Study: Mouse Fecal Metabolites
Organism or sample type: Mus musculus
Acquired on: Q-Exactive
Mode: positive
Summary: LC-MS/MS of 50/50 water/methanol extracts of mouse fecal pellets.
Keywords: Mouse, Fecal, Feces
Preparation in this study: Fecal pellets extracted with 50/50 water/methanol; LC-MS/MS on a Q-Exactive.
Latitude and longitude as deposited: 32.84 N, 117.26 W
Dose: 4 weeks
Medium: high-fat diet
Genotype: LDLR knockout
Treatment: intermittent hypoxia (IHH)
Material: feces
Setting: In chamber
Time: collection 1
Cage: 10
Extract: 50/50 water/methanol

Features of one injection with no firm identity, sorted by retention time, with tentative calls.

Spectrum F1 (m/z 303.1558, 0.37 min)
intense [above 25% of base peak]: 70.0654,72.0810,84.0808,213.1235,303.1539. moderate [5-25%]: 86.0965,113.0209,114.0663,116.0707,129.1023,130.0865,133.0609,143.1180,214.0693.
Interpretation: Formula candidates: C13H23N2O6+, score 0.53. Top candidate: [M+H]+ of C13H22N2O6. Under C13H23N2O6+: fragment formulas: 214.0693 C9H12NO5+, 213.1235 C10H17N2O3+, 143.1180 C7H15N2O+, 133.0609 C4H9N2O3+, 130.0865 C6H12NO2+, 129.1023 C6H13N2O+, 116.0707 C5H10NO2+, 86.0965 C5H12N+, 84.0808 C5H10N+, 72.0810 C4H10N+, 70.0654 C4H8N+.

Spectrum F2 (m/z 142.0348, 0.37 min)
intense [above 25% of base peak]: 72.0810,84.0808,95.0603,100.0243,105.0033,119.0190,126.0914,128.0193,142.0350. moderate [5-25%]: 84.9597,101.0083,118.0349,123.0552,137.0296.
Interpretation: Mass differences fit C2H2O to 100.0243.

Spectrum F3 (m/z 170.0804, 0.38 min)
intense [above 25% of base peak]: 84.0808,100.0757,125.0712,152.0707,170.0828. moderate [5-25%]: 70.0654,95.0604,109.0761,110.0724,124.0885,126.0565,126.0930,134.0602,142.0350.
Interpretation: Likely formula C8H11NO3 ([M+H]+, ion C8H12NO3+).
Peaks:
70.0654 = C4H8N+
84.0808 = C5H10N+
100.0757 = C5H10NO+
134.0602 = C8H8NO+
152.0707 = C8H10NO2+
170.0828 = precursor

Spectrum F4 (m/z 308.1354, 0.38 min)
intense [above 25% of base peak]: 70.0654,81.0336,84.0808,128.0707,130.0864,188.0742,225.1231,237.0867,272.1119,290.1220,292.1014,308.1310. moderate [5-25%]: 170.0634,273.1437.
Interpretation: Best ion formula, uncertain: C12H22NO8+.
Peaks:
70.0654 = C4H8N+
81.0336 = C5H5O+
84.0808 = C5H10N+
128.0707 = C6H10NO2+
130.0864 = C6H12NO2+
272.1119 = C12H18NO6+
290.1220 = C12H20NO7+
292.1014 = C11H18NO8+
308.1310 = precursor

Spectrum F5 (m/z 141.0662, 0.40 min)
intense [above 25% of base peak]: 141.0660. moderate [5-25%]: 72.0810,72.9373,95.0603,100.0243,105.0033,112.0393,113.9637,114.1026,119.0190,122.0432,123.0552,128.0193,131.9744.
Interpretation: Likely formula C6H8N2O2 ([M+H]+, ion C6H9N2O2+).

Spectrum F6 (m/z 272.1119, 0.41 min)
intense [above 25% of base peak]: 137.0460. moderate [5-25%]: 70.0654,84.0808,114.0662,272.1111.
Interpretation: Likely formula C10H19NO6 ([M+Na]+, ion C10H19NNaO6+). This ion alone may not settle the call.
Peaks:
70.0654 = C4H8N+
84.0808 = C5H10N+
272.1111 = precursor

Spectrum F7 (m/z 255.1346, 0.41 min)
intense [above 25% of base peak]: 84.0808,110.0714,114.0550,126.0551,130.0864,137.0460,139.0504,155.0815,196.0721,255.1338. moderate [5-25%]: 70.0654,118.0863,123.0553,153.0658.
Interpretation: Best ion formula, uncertain: C12H19N2O4+. A better scan would help confirm this.
Possible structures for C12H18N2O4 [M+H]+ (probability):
Pyridosine, Cc1cc(=O)c(O)cn1CCCCC(N)C(=O)O (0.14)
Furosine, NC(CCCCNCC(=O)c1ccco1)C(=O)O (0.04)
other (0.82)
Peaks:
70.0654 = C4H8N+
84.0808 = C5H10N+
114.0550 = C5H8NO2+
118.0863 = C5H12NO2+
123.0553 = C6H7N2O+
126.0551 = C6H8NO2+
130.0864 = C6H12NO2+
139.0504 = C6H7N2O2+
153.0658 = C7H9N2O2+
155.0815 = C7H11N2O2+
255.1338 = precursor

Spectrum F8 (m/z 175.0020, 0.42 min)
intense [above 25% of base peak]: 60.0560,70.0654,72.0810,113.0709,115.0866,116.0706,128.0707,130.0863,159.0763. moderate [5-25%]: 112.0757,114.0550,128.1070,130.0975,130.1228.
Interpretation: No annotation.

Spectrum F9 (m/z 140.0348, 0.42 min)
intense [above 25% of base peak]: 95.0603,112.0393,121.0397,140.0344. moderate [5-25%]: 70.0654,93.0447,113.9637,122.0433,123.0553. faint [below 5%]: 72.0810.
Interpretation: Best ion formula, uncertain: C6H6NO3+.

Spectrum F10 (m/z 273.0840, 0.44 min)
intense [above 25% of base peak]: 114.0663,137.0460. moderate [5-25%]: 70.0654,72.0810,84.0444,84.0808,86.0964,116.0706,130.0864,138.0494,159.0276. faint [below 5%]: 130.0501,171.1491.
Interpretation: Best ion formula, uncertain: C10H9N8O2+. A better scan would help confirm this.
Peaks:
84.0444 = C4H6NO+
137.0460 = C5H5N4O+

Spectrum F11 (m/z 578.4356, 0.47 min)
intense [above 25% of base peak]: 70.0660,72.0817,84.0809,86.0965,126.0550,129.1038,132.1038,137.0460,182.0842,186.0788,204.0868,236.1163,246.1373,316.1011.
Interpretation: Low-mass fragments fit 86.0965 C5H12N+, 84.0809 C5H10N+, 72.0817 C4H10N+, 70.0660 C4H8N+.

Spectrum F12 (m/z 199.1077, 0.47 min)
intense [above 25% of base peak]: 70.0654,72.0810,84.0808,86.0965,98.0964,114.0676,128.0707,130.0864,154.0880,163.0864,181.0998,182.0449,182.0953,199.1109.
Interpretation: Mass differences fit 2 H2O to 163.0864, C5H7NO3 to 70.0654. Formula candidates: C9H15N2O3+, score 0.86. Top candidate: [M+H]+ of C9H14N2O3. Under C9H15N2O3+: fragment formulas: 163.0864 C9H11N2O+, 130.0864 C6H12NO2+, 128.0707 C6H10NO2+, 98.0964 C6H12N+, 86.0965 C5H12N+, 84.0808 C5H10N+, 72.0810 C4H10N+, 70.0654 C4H8N+.

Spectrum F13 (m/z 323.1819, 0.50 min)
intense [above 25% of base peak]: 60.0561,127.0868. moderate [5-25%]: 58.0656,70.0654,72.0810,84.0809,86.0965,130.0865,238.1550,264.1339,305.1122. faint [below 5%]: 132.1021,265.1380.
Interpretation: Low-mass fragments fit 86.0965 C5H12N+, 84.0809 C5H10N+, 72.0810 C4H10N+, 70.0654 C4H8N+, 58.0656 C3H8N+. Formula candidates: C13H27N2O7+, score 0.09.

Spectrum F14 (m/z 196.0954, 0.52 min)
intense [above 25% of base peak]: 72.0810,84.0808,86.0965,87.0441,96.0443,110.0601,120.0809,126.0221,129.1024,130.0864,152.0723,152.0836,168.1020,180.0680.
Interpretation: Formula candidates: C10H14NO3+, score 0.62. Top candidate: [M+H]+ of C10H13NO3. Under C10H14NO3+: fragments: 168.1020 C9H14NO2+, 130.0864 C6H12NO2+, 120.0809 C8H10N+, 110.0601 C6H8NO+, 96.0443 C5H6NO+, 87.0441 C4H7O2+, 84.0808 C5H10N+, 72.0810 C4H10N+.

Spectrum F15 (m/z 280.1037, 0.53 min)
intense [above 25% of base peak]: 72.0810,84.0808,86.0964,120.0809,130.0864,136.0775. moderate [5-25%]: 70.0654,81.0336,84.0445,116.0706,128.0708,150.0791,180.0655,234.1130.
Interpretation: Best ion formula, uncertain: C10H18NO8+.
Peaks:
70.0654 = C4H8N+
72.0810 = C4H10N+
81.0336 = C5H5O+
84.0445 = C4H6NO+
84.0808 = C5H10N+
86.0964 = C5H12N+
116.0706 = C5H10NO2+
120.0809 = C8H10N+
128.0708 = C6H10NO2+
130.0864 = C6H12NO2+
180.0655 = C9H10NO3+
